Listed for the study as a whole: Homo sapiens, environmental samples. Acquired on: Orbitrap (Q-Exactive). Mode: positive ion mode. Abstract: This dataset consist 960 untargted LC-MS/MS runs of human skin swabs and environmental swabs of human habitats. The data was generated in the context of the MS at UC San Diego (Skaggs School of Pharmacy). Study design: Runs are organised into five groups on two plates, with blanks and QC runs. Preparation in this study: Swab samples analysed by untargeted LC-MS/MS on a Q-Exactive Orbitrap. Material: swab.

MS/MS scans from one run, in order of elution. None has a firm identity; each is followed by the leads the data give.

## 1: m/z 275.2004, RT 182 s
241.1470: 212
232.1805: 999
149.0959: 439 (C10H13O+ loss of C8H14O)
147.1166: 249 (C11H15+ loss of C7H12O2)
135.0803: 307 (C9H11O+ loss of C9H16O)
125.0598: 218 (C7H9O2+ loss of C11H18)
123.0805: 291
121.1012: 224 (C9H13+ loss of C9H14O2)
119.0856: 218 (C9H11+ loss of C9H16O2)
109.1014: 284 (C8H13+ loss of C10H14O2)
107.0858: 247 (C8H11+ loss of C10H16O2)
95.0859: 211 (C7H11+ loss of C11H16O2)
95.0607: 313
93.0703: 226 (C7H9+ loss of C11H18O2)
Result: The ion is C18H27O2+. Class: Prenol lipids. Estimated probability 1.00.
Structure candidates for C18H26O2 [M+H]+, most likely first: CC(=O)C=CC=C(C)C=CC1=C(C)C(O)CCC1(C)C, p=5% | CC(=O)C=CC=C(C)C=CC12OC1(C)CCCC2(C)C, p=4% | CC(=O)CCC=C(C)C=CC1C(C)=CC(=O)CC1(C)C, p=3% | none of these, p=88%

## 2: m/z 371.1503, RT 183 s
341.1382: 106 (C20H21O5+ loss of CH2O)
309.1114: 137 (C19H17O4+ loss of C2H6O2)
281.1167: 150 (C18H17O3+ loss of C3H6O3)
217.1428: 137
191.0701: 102 (C11H11O3+ loss of C10H12O3)
187.0752: 308 (C12H11O2+ loss of C9H12O4)
175.0752: 224 (C11H11O2+ loss of C10H12O4)
168.0736: 116
167.0701: 999 (C9H11O3+)
161.0596: 123 (C10H9O2+)
125.0962: 116 (C8H13O+)
111.0807: 95 (C7H11O+)
107.0495: 117 (C7H7O+)
97.0652: 181 (C6H9O+)
Result: Best ion formula, uncertain: C21H23O6+. This scan alone may not settle the call. Estimated probability 0.82.
Structure candidates for C21H24O7 [M+H-H2O]+, most likely first: Simulanol, COc1cc(C2Oc3c(OC)cc(C=CCO)cc3C2CO)cc(OC)c1O, p=14% | none of these, p=86%

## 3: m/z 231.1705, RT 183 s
231.1700: 859 (precursor)
199.1440: 361 (C10H19N2O2+ loss of CH4O)
182.1369: 141
181.1334: 999 (C10H17N2O+ loss of CH6O2)
156.1383: 158 (C9H18NO+ loss of C2H5NO2)
139.1116: 338 (C9H15O+ loss of C2H8N2O2)
138.1276: 361 (C9H16N+ loss of C2H7NO3)
130.1226: 203 (C7H16NO+ loss of C4H7NO2)
125.0961: 120 (C8H13O+ loss of C3H10N2O2)
121.1013: 168 (C9H13+ loss of C2H10N2O3)
109.0263: 188
97.0400: 155 (C4H5N2O+ loss of C7H18O2)
95.0860: 126 (C7H11+ loss of C4H12N2O3)
93.0703: 108 (C7H9+ loss of C4H14N2O3)
Result: Best ion formula, uncertain: C11H23N2O3+. This scan alone may not settle the call. Estimated probability 0.70.
